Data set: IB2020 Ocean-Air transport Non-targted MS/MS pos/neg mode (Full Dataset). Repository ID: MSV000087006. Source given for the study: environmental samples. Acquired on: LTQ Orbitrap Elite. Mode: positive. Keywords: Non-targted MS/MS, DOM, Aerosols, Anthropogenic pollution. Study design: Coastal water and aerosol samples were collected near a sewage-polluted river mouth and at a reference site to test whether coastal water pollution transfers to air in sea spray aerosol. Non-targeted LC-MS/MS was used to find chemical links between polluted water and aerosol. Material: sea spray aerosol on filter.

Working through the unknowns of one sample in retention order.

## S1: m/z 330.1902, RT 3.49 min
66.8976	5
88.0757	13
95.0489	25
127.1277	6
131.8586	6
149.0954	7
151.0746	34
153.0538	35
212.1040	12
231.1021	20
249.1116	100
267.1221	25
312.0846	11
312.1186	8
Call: Ion formula probably C16H28NO6+. (p = 0.85).
Peaks: 88.0757 C4H10NO+; 95.0489 C6H7O+; 149.0954 C10H13O+; 151.0746 C9H11O2+; 153.0538 C8H9O3+; 212.1040 C11H16O4+•; 249.1116 C14H17O4+ (loss of C2H11NO2); 267.1221 C14H19O5+ (loss of C2H9NO)

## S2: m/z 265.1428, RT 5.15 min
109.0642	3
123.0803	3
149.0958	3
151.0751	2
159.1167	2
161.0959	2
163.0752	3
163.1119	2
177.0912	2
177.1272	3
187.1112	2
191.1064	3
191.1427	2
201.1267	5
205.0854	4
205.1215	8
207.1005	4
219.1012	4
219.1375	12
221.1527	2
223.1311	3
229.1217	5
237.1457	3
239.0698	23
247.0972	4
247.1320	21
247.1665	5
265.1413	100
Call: The ion is C15H21O4+. (p = 1.00).
Chance of each structure: CC(C(=O)O)=C1CCC2(C)CCC(=O)C(C)C2C1=O as [M+H]+ 0.22; artemisinin, CC1CCC2C(C)C(=O)OC3OC4(C)CCC1C32OO4 as [M+H-H2O]+ 0.03; none of these 0.75
Peaks: 109.0642 C7H9O+; 123.0803 C8H11O+; 149.0958 C10H13O+; 151.0751 C9H11O2+; 159.1167 C12H15+; 161.0959 C11H13O+; 163.0752 C10H11O2+; 163.1119 C11H15O+; 177.0912 C11H13O2+ (loss of C4H8O2); 177.1272 C12H17O+ (loss of C3H4O3); 187.1112 C13H15O+ (loss of C2H6O3); 191.1064 C12H15O2+ (loss of C3H6O2); 191.1427 C13H19O+ (loss of C2H2O3); 201.1267 C14H17O+ (loss of CH2O2 + H2O); 205.0854 C12H13O3+ (loss of C3H8O); 205.1215 C13H17O2+ (loss of C2H4O2); 207.1005 C12H15O3+ (loss of C3H6O); 219.1012 C13H15O3+ (loss of C2H6O); 219.1375 C14H19O2+ (loss of CH2O2); 221.1527 C14H21O2+ (loss of CO2); 229.1217 C15H17O2+ (loss of 2 H2O); 247.1320 C15H19O3+ (loss of H2O); 265.1413 C15H21O4+ precursor

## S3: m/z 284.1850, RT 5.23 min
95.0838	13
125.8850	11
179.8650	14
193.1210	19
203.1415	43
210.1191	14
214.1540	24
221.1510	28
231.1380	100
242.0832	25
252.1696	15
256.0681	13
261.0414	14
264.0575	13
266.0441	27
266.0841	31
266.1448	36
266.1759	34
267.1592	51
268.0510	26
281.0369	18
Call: The ion is C15H26NO4+.

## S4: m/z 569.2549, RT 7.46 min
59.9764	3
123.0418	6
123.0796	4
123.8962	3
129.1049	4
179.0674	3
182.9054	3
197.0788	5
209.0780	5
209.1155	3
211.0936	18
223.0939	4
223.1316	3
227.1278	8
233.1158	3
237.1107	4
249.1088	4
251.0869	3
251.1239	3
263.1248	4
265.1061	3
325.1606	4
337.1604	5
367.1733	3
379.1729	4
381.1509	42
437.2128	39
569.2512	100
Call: Tentative formulas, best first: C26H42NaO12+ (score 0.27, explains 89%). Mass differences fit C5H8O4 to 437.2128.

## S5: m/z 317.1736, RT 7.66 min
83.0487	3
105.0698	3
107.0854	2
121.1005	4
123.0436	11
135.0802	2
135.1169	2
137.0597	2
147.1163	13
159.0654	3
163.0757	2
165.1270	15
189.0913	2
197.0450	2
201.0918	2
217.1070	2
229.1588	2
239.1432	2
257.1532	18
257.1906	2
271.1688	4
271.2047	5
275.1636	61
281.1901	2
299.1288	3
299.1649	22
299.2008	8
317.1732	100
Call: Ion C19H25O4+, likely [M+H]+ of C19H24O4; structure open. (p = 0.85).
Peaks: 83.0487 C5H7O+; 105.0698 C8H9+; 121.1005 C9H13+; 123.0436 C7H7O2+; 137.0597 C8H9O2+; 147.1163 C11H15+; 159.0654 C7H11O4+; 165.1270 C11H17O+; 239.1432 C17H19O+ (loss of C2H6O3); 257.1532 C17H21O2+ (loss of C2H4O2); 271.1688 C18H23O2+ (loss of CH2O2); 275.1636 C17H23O3+ (loss of C2H2O); 317.1732 C19H25O4+ precursor

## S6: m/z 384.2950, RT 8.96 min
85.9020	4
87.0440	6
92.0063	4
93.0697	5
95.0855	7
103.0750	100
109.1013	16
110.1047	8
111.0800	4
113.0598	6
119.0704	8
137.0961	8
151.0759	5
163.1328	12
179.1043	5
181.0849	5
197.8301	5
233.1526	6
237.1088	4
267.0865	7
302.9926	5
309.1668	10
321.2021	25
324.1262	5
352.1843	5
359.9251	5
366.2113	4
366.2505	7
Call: Ion C18H42NO7+, likely [M+NH4]+ of C18H38O7; structure open. A better scan would help confirm this. (p = 0.88).
Chance of each structure for C18H38O7 [M+NH4]+: CCCCOCCOCCOCOCOCCOCCOCCCC (in silico) 0.19; none of these 0.81
Peaks: 87.0440 C4H7O2+; 93.0697 C7H9+; 95.0855 C7H11+; 103.0750 C5H11O2+; 109.1013 C8H13+; 111.0800 C7H11O+; 113.0598 C6H9O2+; 119.0704 C5H11O3+; 137.0961 C9H13O+; 151.0759 C9H11O2+; 163.1328 C8H19O3+; 181.0849 C10H13O3+

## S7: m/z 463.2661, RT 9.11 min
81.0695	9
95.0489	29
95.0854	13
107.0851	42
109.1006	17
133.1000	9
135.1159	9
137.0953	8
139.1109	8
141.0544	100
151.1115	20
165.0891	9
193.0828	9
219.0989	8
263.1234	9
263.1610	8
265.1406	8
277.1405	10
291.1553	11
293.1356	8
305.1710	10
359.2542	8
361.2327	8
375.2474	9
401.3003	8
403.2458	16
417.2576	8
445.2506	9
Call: Mass differences fit C2H4O2 to 403.2458. Small ions: 151.1115 C10H15O+, 141.0544 C7H9O3+, 139.1109 C9H15O+, 137.0953 C9H13O+, 135.1159 C10H15+, 109.1006 C8H13+, 107.0851 C8H11+, 95.0854 C7H11+, 95.0489 C6H7O+, 81.0695 C6H9+.

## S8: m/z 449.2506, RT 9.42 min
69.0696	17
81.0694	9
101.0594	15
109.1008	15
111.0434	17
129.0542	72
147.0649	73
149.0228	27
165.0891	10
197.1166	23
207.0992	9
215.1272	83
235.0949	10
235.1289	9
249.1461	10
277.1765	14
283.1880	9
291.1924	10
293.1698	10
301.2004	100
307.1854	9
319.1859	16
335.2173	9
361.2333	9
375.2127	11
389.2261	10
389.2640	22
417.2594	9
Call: Small ions: 147.0649 C6H11O4+, 129.0542 C6H9O3+, 111.0434 C6H7O2+, 109.1008 C8H13+, 101.0594 C5H9O2+, 81.0694 C6H9+, 69.0696 C5H9+.

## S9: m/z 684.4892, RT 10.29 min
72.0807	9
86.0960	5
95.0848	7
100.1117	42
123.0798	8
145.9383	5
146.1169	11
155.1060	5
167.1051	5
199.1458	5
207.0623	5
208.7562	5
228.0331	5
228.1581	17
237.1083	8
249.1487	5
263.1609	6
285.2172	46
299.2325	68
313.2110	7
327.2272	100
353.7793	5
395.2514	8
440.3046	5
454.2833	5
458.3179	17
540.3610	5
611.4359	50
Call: Ion formula probably C35H66N5O8+. (p = 0.70).
Chance of each structure for C35H62N4O8 [M+NH4]+: Sporidesmolide V, CCC(C)C1N=C(O)C(C(C)C)OC(=O)C(CC(C)C)N(C)C(=O)C(C(C)C)N=C(O)C(CC(C)C)OC(=O)C(CC(C)C)N=C1O 0.30; none of these 0.70
Peaks: 72.0807 C4H10N+; 86.0960 C5H12N+; 95.0848 C7H11+; 100.1117 C6H14N+; 123.0798 C8H11O+; 146.1169 C7H16NO2+; 155.1060 C9H15O2+; 228.1581 C12H22NO3+; 237.1083 C8H17N2O6+; 249.1487 C15H21O3+; 285.2172 C15H29N2O3+; 299.2325 C16H31N2O3+; 313.2110 C16H29N2O4+; 327.2272 C17H31N2O4+; 458.3179 C18H44N5O8+; 540.3610 C28H50N3O7+; 611.4359 C32H59N4O7+ (loss of C3H7NO)

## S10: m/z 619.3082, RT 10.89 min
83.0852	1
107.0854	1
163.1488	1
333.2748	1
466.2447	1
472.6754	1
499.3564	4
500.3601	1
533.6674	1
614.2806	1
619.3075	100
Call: Small ions: 107.0854 C8H11+, 83.0852 C6H11+.
